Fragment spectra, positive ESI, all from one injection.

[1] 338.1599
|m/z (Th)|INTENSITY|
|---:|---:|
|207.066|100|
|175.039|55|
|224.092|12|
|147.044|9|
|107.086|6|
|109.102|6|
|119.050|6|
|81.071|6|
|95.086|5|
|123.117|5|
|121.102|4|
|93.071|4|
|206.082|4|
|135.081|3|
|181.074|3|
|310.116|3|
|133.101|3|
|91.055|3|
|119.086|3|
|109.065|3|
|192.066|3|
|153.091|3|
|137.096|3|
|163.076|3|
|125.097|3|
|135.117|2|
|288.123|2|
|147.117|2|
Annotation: Ion C17H24NO6+, likely [M+H]+ of C17H23NO6; structure open. Confidence 0.82. Retention 746 s.
Peaks: 224.092 C11H14NO4+ (loss of C6H10O2); 207.066 C11H11O4+ (loss of C6H13NO2); 175.039 C10H7O3+ (loss of C7H17NO3); 147.044 C9H7O2+ (loss of C8H17NO4); 123.117 C9H15+; 121.102 C9H13+; 119.050 C8H7O+; 109.102 C8H13+; 107.086 C8H11+; 95.086 C7H11+; 93.071 C7H9+; 81.071 C6H9+

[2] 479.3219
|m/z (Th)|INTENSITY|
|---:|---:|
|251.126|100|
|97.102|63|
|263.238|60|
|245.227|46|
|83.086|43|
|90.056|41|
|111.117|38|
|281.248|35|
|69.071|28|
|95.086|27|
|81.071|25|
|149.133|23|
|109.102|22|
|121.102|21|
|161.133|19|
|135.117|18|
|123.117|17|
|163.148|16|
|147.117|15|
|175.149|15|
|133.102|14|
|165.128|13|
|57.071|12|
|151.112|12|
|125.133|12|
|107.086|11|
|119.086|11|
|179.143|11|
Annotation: Ion C24H47O9+, likely [M+H]+ of C24H46O9; structure open. Confidence 0.96. Retention 769 s.
Peaks: 281.248 C18H33O2+ (loss of C6H14O7); 263.238 C18H31O+; 245.227 C18H29+; 179.143 C12H19O+; 175.149 C13H19+; 165.128 C11H17O+; 163.148 C12H19+; 161.133 C12H17+; 151.112 C10H15O+; 149.133 C11H17+; 147.117 C11H15+; 135.117 C10H15+; 133.102 C10H13+; 125.133 C9H17+; 123.117 C9H15+; 121.102 C9H13+; 119.086 C9H11+; 111.117 C8H15+; 109.102 C8H13+; 107.086 C8H11+; 97.102 C7H13+; 95.086 C7H11+; 83.086 C6H11+; 81.071 C6H9+; 69.071 C5H9+; 57.071 C4H9+

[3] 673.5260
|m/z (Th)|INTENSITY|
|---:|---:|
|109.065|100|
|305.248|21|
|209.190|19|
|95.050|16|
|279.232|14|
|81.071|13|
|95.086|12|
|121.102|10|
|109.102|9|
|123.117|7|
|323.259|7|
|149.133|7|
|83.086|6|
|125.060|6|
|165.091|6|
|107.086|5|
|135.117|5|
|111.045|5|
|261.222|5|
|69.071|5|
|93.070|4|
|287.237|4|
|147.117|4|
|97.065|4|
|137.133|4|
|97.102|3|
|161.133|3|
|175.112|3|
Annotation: Ranked ion formulas (unconfirmed): C38H73O9+ (100% of fragment height). The first would be C38H72O9 as [M+H]+. Under C38H73O9+: fragment formulas: 323.259 C20H35O3+, 305.248 C20H33O2+, 287.237 C20H31O+, 279.232 C18H31O2+, 261.222 C18H29O+, 209.190 C14H25O+, 165.091 C10H13O2+, 149.133 C11H17+, 135.117 C10H15+, 125.060 C7H9O2+, 123.117 C9H15+, 121.102 C9H13+, 111.045 C6H7O2+, 109.102 C8H13+, 109.065 C7H9O+, 107.086 C8H11+, 95.086 C7H11+, 95.050 C6H7O+, 93.070 C7H9+, 83.086 C6H11+, 81.071 C6H9+, 69.071 C5H9+. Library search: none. Retention 775 s.

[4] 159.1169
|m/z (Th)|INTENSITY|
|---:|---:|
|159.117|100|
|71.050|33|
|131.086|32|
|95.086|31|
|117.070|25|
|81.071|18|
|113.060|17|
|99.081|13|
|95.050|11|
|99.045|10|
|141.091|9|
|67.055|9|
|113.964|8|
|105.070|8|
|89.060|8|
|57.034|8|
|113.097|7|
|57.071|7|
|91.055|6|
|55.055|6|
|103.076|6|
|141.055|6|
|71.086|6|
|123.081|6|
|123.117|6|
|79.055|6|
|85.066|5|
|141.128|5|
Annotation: Ion formula C12H15+; adduct and structure open. Retention 786 s.

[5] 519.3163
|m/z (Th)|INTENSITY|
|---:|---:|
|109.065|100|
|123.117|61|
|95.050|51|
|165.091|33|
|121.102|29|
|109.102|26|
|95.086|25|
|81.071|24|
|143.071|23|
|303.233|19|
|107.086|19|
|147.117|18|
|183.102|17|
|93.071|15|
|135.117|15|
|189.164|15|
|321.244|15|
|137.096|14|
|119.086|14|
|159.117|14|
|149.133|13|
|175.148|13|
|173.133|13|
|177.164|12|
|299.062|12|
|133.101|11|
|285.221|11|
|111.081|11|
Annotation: Ranked ion formulas (unconfirmed): C26H47O10+ (96% of fragment height). The first would be C26H46O10 as [M+H]+. Under C26H47O10+: fragments: 321.244 C20H33O3+, 189.164 C14H21+, 183.102 C10H15O3+, 177.164 C13H21+, 175.148 C13H19+, 173.133 C13H17+, 165.091 C10H13O2+, 159.117 C12H15+, 149.133 C11H17+, 147.117 C11H15+, 143.071 C7H11O3+, 137.096 C9H13O+, 135.117 C10H15+, 133.101 C10H13+, 123.117 C9H15+, 121.102 C9H13+, 119.086 C9H11+, 111.081 C7H11O+, 109.102 C8H13+, 109.065 C7H9O+, 107.086 C8H11+, 95.086 C7H11+, 95.050 C6H7O+, 93.071 C7H9+, 81.071 C6H9+. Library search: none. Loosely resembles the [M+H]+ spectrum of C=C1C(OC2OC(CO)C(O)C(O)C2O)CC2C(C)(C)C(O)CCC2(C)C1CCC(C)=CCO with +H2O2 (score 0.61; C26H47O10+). Retention 800 s.

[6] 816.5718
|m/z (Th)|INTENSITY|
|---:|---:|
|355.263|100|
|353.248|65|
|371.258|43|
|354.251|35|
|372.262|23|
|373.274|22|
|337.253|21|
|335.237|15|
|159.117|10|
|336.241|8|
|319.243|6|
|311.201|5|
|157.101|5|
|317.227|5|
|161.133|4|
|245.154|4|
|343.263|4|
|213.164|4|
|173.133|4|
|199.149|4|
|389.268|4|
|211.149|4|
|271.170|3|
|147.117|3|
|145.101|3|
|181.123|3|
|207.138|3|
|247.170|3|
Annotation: Fragments with one fitting formula: 159.117 C12H15+, 157.101 C12H13+. Formula: undetermined. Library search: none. Retention 800 s.

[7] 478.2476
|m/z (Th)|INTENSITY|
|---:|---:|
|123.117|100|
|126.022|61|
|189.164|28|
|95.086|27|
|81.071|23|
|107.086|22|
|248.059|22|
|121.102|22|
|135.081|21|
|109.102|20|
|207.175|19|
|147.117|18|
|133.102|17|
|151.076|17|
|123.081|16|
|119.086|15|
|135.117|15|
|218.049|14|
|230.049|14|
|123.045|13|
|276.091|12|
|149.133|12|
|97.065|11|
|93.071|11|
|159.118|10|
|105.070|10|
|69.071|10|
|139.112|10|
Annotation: Tentative composition C22H40NO8S+. Confidence 0.78. Retention 804 s.
Peaks: 276.091 C11H18NO5S+; 248.059 C9H14NO5S+; 230.049 C9H12NO4S+; 218.049 C8H12NO4S+; 207.175 C14H23O+; 189.164 C14H21+; 159.118 C12H15+; 151.076 C9H11O2+; 149.133 C11H17+; 147.117 C11H15+; 139.112 C9H15O+; 135.117 C10H15+; 135.081 C9H11O+; 133.102 C10H13+; 126.022 C2H8NO3S+; 123.117 C9H15+; 123.081 C8H11O+; 123.045 C7H7O2+; 121.102 C9H13+; 119.086 C9H11+; 109.102 C8H13+; 107.086 C8H11+; 105.070 C8H9+; 97.065 C6H9O+; 95.086 C7H11+; 93.071 C7H9+; 81.071 C6H9+; 69.071 C5H9+

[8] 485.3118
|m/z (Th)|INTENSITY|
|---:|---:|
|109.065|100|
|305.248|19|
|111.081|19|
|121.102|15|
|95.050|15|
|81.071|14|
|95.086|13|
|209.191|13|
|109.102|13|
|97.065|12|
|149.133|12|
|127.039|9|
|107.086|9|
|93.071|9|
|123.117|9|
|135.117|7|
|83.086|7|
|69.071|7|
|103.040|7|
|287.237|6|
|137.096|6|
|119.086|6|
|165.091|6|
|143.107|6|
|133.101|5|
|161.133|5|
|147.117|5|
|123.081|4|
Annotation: Tentative composition C26H45O8+. Confidence 0.81. Retention 805 s.
Peaks: 305.248 C20H33O2+ (loss of C6H12O6); 287.237 C20H31O+ (loss of C6H14O7); 209.191 C14H25O+; 165.091 C10H13O2+; 161.133 C12H17+; 149.133 C11H17+; 147.117 C11H15+; 143.107 C8H15O2+; 137.096 C9H13O+; 135.117 C10H15+; 133.101 C10H13+; 127.039 C6H7O3+; 123.117 C9H15+; 123.081 C8H11O+; 121.102 C9H13+; 119.086 C9H11+; 111.081 C7H11O+; 109.102 C8H13+; 109.065 C7H9O+; 107.086 C8H11+; 103.040 C4H7O3+; 97.065 C6H9O+; 95.086 C7H11+; 95.050 C6H7O+; 93.071 C7H9+; 83.086 C6H11+; 81.071 C6H9+; 69.071 C5H9+

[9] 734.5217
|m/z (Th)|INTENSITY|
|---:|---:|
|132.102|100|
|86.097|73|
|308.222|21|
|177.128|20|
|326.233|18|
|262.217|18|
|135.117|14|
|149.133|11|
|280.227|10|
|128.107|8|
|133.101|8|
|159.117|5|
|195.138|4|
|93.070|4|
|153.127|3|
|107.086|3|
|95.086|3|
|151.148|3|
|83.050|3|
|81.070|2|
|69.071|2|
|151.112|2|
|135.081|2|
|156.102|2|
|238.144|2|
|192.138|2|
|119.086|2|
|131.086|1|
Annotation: Ranked ion formulas (unconfirmed): C42H72NO9+ (100% of fragment height). The first would be C42H71NO9 as [M+H]+. Under C42H72NO9+: fragments: 326.233 C18H32NO4+, 308.222 C18H30NO3+, 280.227 C17H30NO2+, 262.217 C17H28NO+, 195.138 C12H19O2+, 177.128 C12H17O+, 159.117 C12H15+, 149.133 C11H17+, 135.117 C10H15+, 133.101 C10H13+, 132.102 C6H14NO2+, 128.107 C7H14NO+, 86.097 C5H12N+. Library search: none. Retention 811 s.

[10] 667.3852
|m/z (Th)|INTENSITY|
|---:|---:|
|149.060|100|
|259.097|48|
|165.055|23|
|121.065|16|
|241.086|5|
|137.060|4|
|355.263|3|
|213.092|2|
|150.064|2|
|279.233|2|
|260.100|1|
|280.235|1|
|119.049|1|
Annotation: Ranked ion formulas (unconfirmed): C39H55O9+ (91% of fragment height). The first would be C39H54O9 as [M+H]+. Under C39H55O9+: main product ions: 259.097 C15H15O4+, 241.086 C15H13O3+, 165.055 C9H9O3+, 149.060 C9H9O2+, 121.065 C8H9O+. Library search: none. Retention 817 s.

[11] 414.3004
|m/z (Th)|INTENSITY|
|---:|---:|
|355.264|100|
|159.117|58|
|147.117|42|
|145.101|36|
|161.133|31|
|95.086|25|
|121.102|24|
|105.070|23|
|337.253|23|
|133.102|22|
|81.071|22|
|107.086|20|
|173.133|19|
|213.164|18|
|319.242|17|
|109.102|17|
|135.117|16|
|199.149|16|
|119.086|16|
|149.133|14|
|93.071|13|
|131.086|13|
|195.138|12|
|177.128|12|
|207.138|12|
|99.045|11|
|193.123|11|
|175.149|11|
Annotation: Tentatively Glycoursodeoxycholic acid, CC(CCC(=O)NCC(=O)O)C1CCC2C3C(O)CC4CC(O)CCC4(C)C3CCC12C or a related isomer (C26H43NO5, [M+H-2H2O]+). Confidence 0.67. Retention 827 s.
Peaks: 355.264 C24H35O2+ (loss of C2H5NO); 337.253 C24H33O+ (loss of C2H7NO2); 319.242 C24H31+ (loss of C2H9NO3); 213.164 C16H21+; 207.138 C13H19O2+; 199.149 C15H19+; 195.138 C12H19O2+; 193.123 C12H17O2+; 177.128 C12H17O+; 175.149 C13H19+; 173.133 C13H17+; 161.133 C12H17+; 159.117 C12H15+; 149.133 C11H17+; 147.117 C11H15+; 145.101 C11H13+; 135.117 C10H15+; 133.102 C10H13+; 131.086 C10H11+; 121.102 C9H13+; 119.086 C9H11+; 109.102 C8H13+; 107.086 C8H11+; 105.070 C8H9+; 99.045 C5H7O2+; 95.086 C7H11+; 93.071 C7H9+; 81.071 C6H9+
Chance of each structure: Glycoursodeoxycholic acid, CC(CCC(=O)NCC(=O)O)C1CCC2C3C(O)CC4CC(O)CCC4(C)C3CCC12C as [M+H-2H2O]+, p=0.15; Glycohyodeoxycholic acid, CC(CCC(=O)NCC(=O)O)C1CCC2C3CC(O)C4CC(O)CCC4(C)C3CCC12C as [M+H-2H2O]+, p=0.08; CC(CCC(=O)O)C1CCC2C3C(O)CC4CC(OC(=O)CN)CCC4(C)C3CCC12C as [M+H-2H2O]+, p=0.07; CC(CCC(=O)NCC(=O)O)C1CCC2C3CC=C4CC(O)CCC4(C)C3CCC12C as [M+H-H2O]+, p=0.04; other, p=0.66

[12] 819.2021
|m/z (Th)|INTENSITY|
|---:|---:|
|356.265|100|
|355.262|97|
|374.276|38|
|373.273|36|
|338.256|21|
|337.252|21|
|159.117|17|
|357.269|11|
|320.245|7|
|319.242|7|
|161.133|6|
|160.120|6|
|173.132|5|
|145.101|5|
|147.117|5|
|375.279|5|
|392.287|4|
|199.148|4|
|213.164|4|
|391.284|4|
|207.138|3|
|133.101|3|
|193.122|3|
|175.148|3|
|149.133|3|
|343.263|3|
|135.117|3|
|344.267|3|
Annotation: Fragments with one fitting formula: 173.132 C13H17+, 161.133 C12H17+, 159.117 C12H15+. Formula: undetermined. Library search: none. Retention 829 s.

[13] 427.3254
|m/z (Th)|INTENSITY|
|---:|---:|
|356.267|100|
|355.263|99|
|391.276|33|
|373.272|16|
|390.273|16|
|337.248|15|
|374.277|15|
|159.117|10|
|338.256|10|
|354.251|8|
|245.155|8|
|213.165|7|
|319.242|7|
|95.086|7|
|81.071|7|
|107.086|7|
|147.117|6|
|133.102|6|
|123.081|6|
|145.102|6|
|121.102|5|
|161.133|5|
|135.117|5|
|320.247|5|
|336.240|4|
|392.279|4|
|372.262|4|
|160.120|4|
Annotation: Ion formula C24H44NO5+; adduct and structure open. What was isolated is the M+1 isotope of that ion. Retention 856 s.

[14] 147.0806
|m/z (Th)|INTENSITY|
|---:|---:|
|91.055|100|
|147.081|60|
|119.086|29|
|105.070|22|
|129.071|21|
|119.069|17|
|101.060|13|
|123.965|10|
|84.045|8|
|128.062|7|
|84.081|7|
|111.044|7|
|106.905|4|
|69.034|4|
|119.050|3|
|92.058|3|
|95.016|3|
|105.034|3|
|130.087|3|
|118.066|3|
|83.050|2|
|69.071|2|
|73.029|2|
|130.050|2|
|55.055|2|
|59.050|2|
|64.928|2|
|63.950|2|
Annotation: Ion C10H11O+, likely [M+H]+ of C10H10O; structure open. Confidence 0.73. Retention 859 s.
Peaks: 147.081 C10H11O+ (precursor); 129.071 C10H9+ (loss of H2O); 119.086 C9H11+ (loss of CO); 105.070 C8H9+ (loss of C2H2O); 91.055 C7H7+ (loss of C3H4O)
Chance of each structure for C10H10O [M+H]+: 2-Methyl-3-phenyl-2-propenal, CC(C=O)=Cc1ccccc1, p=0.05; 2-Phenyl-2-butenal, CC=C(C=O)c1ccccc1, p=0.05; other, p=0.90

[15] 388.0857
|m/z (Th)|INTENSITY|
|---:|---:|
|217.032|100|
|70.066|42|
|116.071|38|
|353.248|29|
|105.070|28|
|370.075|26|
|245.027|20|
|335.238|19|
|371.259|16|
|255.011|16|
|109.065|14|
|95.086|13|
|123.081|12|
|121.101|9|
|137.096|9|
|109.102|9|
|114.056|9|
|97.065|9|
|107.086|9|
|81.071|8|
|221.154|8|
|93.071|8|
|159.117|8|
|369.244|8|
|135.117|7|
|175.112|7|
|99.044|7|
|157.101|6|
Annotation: Losses from the precursor: H2O to 370.075. Ranked ion formulas (unconfirmed): C19H18NO6S+ (84% of fragment height). The first would be C19H17NO6S as [M+H]+. Under C19H18NO6S+: assigned ions: 370.075 C19H16NO5S+, 245.027 C13H9O3S+, 217.032 C12H9O2S+, 157.101 C12H13+, 137.096 C9H13O+, 123.081 C8H11O+, 121.101 C9H13+, 116.071 C5H10NO2+, 114.056 C5H8NO2+, 109.065 C7H9O+, 107.086 C8H11+, 105.070 C8H9+, 99.044 C5H7O2+, 97.065 C6H9O+, 95.086 C7H11+, 93.071 C7H9+, 81.071 C6H9+, 70.066 C4H8N+. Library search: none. Retention 859 s.

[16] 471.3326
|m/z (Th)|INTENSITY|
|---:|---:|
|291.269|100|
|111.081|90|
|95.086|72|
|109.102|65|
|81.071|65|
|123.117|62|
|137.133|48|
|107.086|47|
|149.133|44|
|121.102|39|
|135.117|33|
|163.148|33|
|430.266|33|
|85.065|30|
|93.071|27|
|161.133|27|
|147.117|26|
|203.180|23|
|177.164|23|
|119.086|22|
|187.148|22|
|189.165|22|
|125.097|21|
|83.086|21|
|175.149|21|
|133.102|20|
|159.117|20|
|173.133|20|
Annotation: Losses from the precursor: C6H12O6 to 291.269. Ranked ion formulas (unconfirmed): C26H47O7+ (96% of fragment height). The first would be C26H46O7 as [M+H]+. Under C26H47O7+: fragments: 291.269 C20H35O+, 203.180 C15H23+, 189.165 C14H21+, 187.148 C14H19+, 177.164 C13H21+, 175.149 C13H19+, 173.133 C13H17+, 163.148 C12H19+, 161.133 C12H17+, 159.117 C12H15+, 149.133 C11H17+, 147.117 C11H15+, 137.133 C10H17+, 135.117 C10H15+, 133.102 C10H13+, 125.097 C8H13O+, 123.117 C9H15+, 121.102 C9H13+, 119.086 C9H11+, 111.081 C7H11O+, 109.102 C8H13+, 107.086 C8H11+, 95.086 C7H11+, 93.071 C7H9+, 85.065 C5H9O+, 83.086 C6H11+, 81.071 C6H9+. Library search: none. Retention 860 s.

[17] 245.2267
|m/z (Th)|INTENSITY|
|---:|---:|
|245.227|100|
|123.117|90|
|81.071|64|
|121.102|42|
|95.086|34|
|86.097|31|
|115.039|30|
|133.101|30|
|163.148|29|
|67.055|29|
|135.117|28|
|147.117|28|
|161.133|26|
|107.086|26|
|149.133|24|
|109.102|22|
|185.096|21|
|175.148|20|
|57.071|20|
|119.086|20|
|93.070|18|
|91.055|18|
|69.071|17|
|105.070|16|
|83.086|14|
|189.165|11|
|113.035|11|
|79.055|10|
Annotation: Possibly a dimer of the ion at 123.117. Losses from the precursor: C4H8 to 189.165. Fragments with one fitting formula: 163.148 C12H19+, 161.133 C12H17+, 149.133 C11H17+, 147.117 C11H15+, 135.117 C10H15+, 133.101 C10H13+, 123.117 C9H15+, 121.102 C9H13+, 119.086 C9H11+, 109.102 C8H13+, 107.086 C8H11+, 105.070 C8H9+, 95.086 C7H11+, 93.070 C7H9+, 91.055 C7H7+, 83.086 C6H11+, 81.071 C6H9+, 79.055 C6H7+, 69.071 C5H9+, 67.055 C5H7+, 57.071 C4H9+. Formula: undetermined. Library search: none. Retention 882 s.

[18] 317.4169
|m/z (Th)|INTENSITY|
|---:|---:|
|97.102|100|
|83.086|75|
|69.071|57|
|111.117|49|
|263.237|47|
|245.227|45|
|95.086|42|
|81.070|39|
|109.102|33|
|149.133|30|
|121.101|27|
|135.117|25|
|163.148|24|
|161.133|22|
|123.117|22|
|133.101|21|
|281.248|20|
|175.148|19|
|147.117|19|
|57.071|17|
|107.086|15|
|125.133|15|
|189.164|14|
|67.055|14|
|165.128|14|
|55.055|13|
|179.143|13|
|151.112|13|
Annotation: Fragments with one fitting formula: 111.117 C8H15+, 109.102 C8H13+, 107.086 C8H11+, 97.102 C7H13+, 95.086 C7H11+, 83.086 C6H11+, 81.070 C6H9+, 69.071 C5H9+, 67.055 C5H7+, 57.071 C4H9+, 55.055 C4H7+. Formula: undetermined. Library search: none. Retention 882 s.

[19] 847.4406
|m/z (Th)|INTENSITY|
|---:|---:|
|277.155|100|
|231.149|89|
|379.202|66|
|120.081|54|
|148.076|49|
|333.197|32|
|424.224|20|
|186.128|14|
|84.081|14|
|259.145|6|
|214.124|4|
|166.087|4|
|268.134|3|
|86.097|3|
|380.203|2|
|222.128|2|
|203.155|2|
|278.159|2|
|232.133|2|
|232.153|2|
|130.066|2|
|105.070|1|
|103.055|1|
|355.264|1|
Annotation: Tentative composition C48H59N6O8+. Confidence 0.51. Retention 901 s.
Peaks: 424.224 C24H30N3O4+; 379.202 C23H27N2O3+; 333.197 C22H25N2O+; 277.155 C15H21N2O3+; 259.145 C15H19N2O2+; 231.149 C14H19N2O+; 214.124 C14H16NO+; 186.128 C13H16N+; 148.076 C9H10NO+; 120.081 C8H10N+; 84.081 C5H10N+

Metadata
Sample origin: Mus musculus
Mass spectrometer: Q-Exactive
Study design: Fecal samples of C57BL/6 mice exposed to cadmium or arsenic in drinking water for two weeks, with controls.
Sample: method: nanoLC Q-Exactive positive DDA; material: feces; strain: C57BL/6; time: 2 weeks exposure; medium: drinking water
Data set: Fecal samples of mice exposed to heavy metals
